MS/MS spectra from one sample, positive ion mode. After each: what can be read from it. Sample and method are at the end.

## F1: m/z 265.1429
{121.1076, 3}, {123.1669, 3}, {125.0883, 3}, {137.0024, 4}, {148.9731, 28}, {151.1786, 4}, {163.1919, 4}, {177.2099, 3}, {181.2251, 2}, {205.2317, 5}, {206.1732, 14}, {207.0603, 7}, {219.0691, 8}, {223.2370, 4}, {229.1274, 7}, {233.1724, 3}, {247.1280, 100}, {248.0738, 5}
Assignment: Tentative composition C15H21O4+. Some main peaks are unassigned, so the spectrum may be mixed. RT = 302 s

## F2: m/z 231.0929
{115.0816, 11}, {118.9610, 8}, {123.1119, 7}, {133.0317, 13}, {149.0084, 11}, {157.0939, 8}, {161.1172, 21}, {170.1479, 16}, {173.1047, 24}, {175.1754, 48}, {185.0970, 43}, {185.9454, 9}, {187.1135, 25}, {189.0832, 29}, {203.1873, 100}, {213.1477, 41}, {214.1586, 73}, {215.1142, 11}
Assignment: Losses from the precursor: C2H2O to 189.0832. No confident formula. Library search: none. RT = 300 s

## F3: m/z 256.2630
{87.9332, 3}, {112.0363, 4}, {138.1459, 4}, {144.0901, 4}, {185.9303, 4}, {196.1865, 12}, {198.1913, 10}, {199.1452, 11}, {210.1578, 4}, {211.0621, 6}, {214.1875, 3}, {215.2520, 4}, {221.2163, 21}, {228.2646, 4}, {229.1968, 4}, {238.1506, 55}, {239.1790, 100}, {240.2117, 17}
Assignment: Tentative composition C16H34NO+. RT = 303 s

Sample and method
Organism or sample type: Homo sapiens
Instrument: LTQ Orbitrap Velos
Preparation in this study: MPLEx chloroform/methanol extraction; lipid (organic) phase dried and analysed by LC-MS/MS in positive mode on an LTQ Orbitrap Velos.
Material: Calu-3 2B4 cells
Method: lipidomics, positive mode
Time: 24 hours
Treatment: MERS-CoV expressing RFP infection
Study: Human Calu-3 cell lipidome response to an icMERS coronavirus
